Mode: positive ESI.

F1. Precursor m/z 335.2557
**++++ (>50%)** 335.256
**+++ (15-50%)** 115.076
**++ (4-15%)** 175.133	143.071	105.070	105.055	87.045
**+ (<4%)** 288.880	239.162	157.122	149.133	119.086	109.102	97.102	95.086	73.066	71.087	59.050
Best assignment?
By mass alone: 119.086 C9H11+, 109.102 C8H13+, 105.070 C8H9+, 105.055 C4H9O3+, 97.102 C7H13+, 95.086 C7H11+, 87.045 C4H7O2+, 73.066 C4H9O+, 71.087 C5H11+, 59.050 C3H7O+. Ranked ion formulas (unconfirmed): C21H35O3+ (92% of fragment height). Elutes at 789 s.

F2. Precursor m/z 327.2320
**++++ (>50%)** 107.050 [C7H7O+]
**+++ (15-50%)** 107.086 [C8H11+]	98.985	95.086 [C7H11+]
**++ (4-15%)** 237.112	205.196 [C15H25+ loss of C7H6O2]	163.148 [C12H19+ loss of C10H12O2]	149.133 [C11H17+ loss of C11H14O2]	147.117 [C11H15+ loss of C11H16O2]	135.117 [C10H15+ loss of C12H16O2]	121.102 [C9H13+]	109.102 [C8H13+]	108.053	105.071 [C8H9+]	89.061	83.086 [C6H11+]	81.071 [C6H9+]	69.071 [C5H9+]
Identity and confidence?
C22H31O2+; most likely C22H30O2 as [M+H]+. No structure assigned. Elutes at 784 s.

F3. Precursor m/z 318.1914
**++++ (>50%)** 171.102 [C9H15O3+ loss of C6H13NO3]	101.061 [C5H9O2+]
**+++ (15-50%)** 185.118 [C10H17O3+ loss of C5H11NO3]	135.081 [C9H11O+ loss of C6H17NO5]	115.076 [C6H11O2+]	105.071 [C8H9+]	73.066 [C4H9O+]	57.071 [C4H9+]
**++ (4-15%)** 172.105	157.122 [C9H17O2+ loss of C6H11NO4]	143.107 [C8H15O2+ loss of C7H13NO4]	143.071	120.081	117.055 [C5H9O3+]	102.064	85.066 [C5H9O+]	71.050 [C4H7O+]	55.055 [C4H7+]
Which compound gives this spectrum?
C15H28NO6+; most likely C15H24O6 as [M+NH4]+. No structure assigned. Elutes at 785 s.

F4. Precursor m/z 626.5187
**++++ (>50%)** 89.061	86.097	85.102 [C6H13+]	72.082	71.087 [C5H11+]	57.071 [C4H9+]
**+++ (15-50%)** 540.369	538.347	356.267	355.262	337.252 [C24H33O+]	161.092	133.086	115.076 [C6H11O2+]	90.092	73.066 [C4H9O+]	69.071 [C5H9+]	59.050 [C3H7O+]
Which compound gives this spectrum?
The ion is C33H72NO9+. Class: Organooxygen compounds. This scan alone may not settle the call. Elutes at 781 s.

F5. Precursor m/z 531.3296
**++++ (>50%)** 531.329 [C29H48NaO7+ precursor]	471.308 [C27H44NaO5+ loss of C2H4O2]
**+++ (15-50%)** 472.311	389.305	100.113
**++ (4-15%)** 495.233	371.259	213.128 [C15H17O+]	185.132 [C14H17+]	143.071	115.076 [C6H11O2+]	109.102 [C8H13+]	109.029 [C6H5O2+]	105.070 [C8H9+]	95.086 [C7H11+]	89.061	81.071 [C6H9+]	73.029 [C3H5O2+]
Best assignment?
C29H48NaO7+; most likely C29H48O7 as [M+Na]+. No structure assigned. Elutes at 790 s.

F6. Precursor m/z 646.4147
**++++ (>50%)** 646.416 [C32H57N5NaO7+ precursor]
**+++ (15-50%)** 575.379
**++ (4-15%)** 576.376	135.081 [C9H11O+]	115.076 [C6H11O2+]	100.113 [C6H14N+]
**+ (<4%)** 529.374	501.193	412.287	337.257 [C16H34N4NaO2+]	241.122	227.084	213.128 [C15H17O+]	185.133 [C14H17+]	143.071	101.060 [C5H9O2+]	90.092 [C4H12NO+]	73.066 [C4H9O+]
What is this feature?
C32H57N5NaO7+; most likely C32H57N5O7 as [M+Na]+. No structure assigned. Another ion of the same compound would help confirm this. Elutes at 781 s.

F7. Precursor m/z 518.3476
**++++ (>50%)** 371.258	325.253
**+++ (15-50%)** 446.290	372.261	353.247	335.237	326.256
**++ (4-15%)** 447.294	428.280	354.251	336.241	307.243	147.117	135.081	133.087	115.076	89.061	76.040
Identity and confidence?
By mass alone: 147.117 C11H15+, 89.061 C4H9O2+, 76.040 C2H6NO2+. Elutes at 782 s.

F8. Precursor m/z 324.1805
**++++ (>50%)** 191.107 [C12H15O2+ loss of C5H11NO3]	171.102 [C9H15O3+ loss of C8H11NO2]	105.071 [C8H9+]	101.060 [C5H9O2+]
**+++ (15-50%)** 237.112 [C13H17O4+ loss of C4H9NO]	209.118 [C12H17O3+ loss of C5H9NO2]	91.055 [C7H7+]
**++ (4-15%)** 192.111	185.117 [C10H17O3+ loss of C7H9NO2]	174.059	172.105	115.076 [C6H11O2+]	106.074	87.045 [C4H7O2+]	73.066 [C4H9O+]	71.050 [C4H7O+]	57.071 [C4H9+]
**+ (<4%)** 269.138
Best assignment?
Best ion formula, uncertain: C17H26NO5+. Elutes at 783 s.

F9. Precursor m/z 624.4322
**++++ (>50%)** 355.264 [C24H35O2+]	72.082 [C4H10N+]
**+++ (15-50%)** 356.268	351.265 [C20H35N2O3+]	252.196	185.129 [C9H17N2O2+]	161.092 [C6H13N2O3+]	159.065 [C7H11O4+]	89.061	86.097 [C5H12N+]	71.087 [C5H11+]
**++ (4-15%)** 369.275	353.248	337.252	323.270 [C19H35N2O2+]	115.076 [C6H11O2+]	73.066 [C4H9O+]	57.071 [C4H9+]
Annotation?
C32H58N5O7+; most likely C32H57N5O7 as [M+H]+. No structure assigned. Elutes at 781 s.

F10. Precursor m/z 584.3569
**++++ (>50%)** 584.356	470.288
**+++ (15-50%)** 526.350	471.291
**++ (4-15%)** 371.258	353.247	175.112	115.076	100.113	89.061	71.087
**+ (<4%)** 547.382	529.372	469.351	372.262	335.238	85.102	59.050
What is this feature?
By mass alone: 100.113 C6H14N+, 89.061 C4H9O2+, 85.102 C6H13+, 71.087 C5H11+, 59.050 C3H7O+. Often a marker: 89.061 (polyethylene glycol unit); isomers are possible. Elutes at 786 s.

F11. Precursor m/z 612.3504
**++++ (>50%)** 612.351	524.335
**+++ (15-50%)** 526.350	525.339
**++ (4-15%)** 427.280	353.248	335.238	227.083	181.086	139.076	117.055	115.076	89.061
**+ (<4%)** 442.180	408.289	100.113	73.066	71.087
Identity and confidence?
Mass differences fit C3H2O3 to 526.350. By mass alone: 117.055 C5H9O3+, 89.061 C4H9O2+, 73.066 C4H9O+, 71.087 C5H11+. Elutes at 782 s.

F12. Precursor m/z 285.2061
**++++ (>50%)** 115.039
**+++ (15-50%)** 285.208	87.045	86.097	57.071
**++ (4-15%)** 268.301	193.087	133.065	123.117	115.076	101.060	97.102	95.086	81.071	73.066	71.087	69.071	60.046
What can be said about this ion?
By mass alone: 123.117 C9H15+, 115.076 C6H11O2+, 115.039 C5H7O3+, 101.060 C5H9O2+, 97.102 C7H13+, 95.086 C7H11+, 87.045 C4H7O2+, 86.097 C5H12N+, 81.071 C6H9+, 73.066 C4H9O+, 71.087 C5H11+, 69.071 C5H9+, 60.046 C2H6NO+, 57.071 C4H9+. Often a marker: 86.097 (leucine or isoleucine immonium); isomers are possible. Elutes at 783 s.

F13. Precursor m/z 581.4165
**++++ (>50%)** 546.379 [C32H52NO6+ loss of H2O + NH3]	528.369 [C32H50NO5+ loss of 2 H2O + NH3]	468.347 [C30H46NO3+ loss of C2H11NO4]	115.076 [C6H11O2+]	89.061
**+++ (15-50%)** 547.382	529.373	486.358 [C30H48NO4+ loss of C2H9NO3]	469.350	414.300	339.268	100.113 [C6H14N+]	85.102 [C6H13+]	73.066 [C4H9O+]	71.087 [C5H11+]	57.071 [C4H9+]
**++ (4-15%)** 487.361	396.288 [C23H40O5+•]
Which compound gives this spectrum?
C32H57N2O7+; most likely C32H53NO7 as [M+NH4]+. No structure assigned. Elutes at 785 s.

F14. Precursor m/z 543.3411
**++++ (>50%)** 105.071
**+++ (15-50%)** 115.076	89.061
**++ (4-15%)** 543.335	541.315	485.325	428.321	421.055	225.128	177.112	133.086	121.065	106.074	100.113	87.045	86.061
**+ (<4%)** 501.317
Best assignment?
By mass alone: 105.071 C8H9+, 100.113 C6H14N+, 89.061 C4H9O2+, 87.045 C4H7O2+, 86.061 C4H8NO+. Often a marker: 89.061 (polyethylene glycol unit); isomers are possible. Elutes at 788 s.

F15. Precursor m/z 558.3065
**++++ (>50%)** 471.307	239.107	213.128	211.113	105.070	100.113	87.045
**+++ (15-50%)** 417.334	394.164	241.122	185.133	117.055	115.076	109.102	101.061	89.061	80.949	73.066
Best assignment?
By mass alone: 117.055 C5H9O3+, 109.102 C8H13+, 105.070 C8H9+, 101.061 C5H9O2+, 100.113 C6H14N+, 89.061 C4H9O2+, 87.045 C4H7O2+, 73.066 C4H9O+. Often a marker: 89.061 (polyethylene glycol unit); isomers are possible. Elutes at 783 s.

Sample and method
Species: Fusarium fujikuroi
MS platform: Q Exactive
Medium: high-nitrogen ICI medium (60 mM NH4NO3)
Treatment: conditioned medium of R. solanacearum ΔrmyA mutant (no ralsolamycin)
Material: culture extract
Dataset: Fusarium
Keywords: Co-Culture 10% ICI 100% ICI
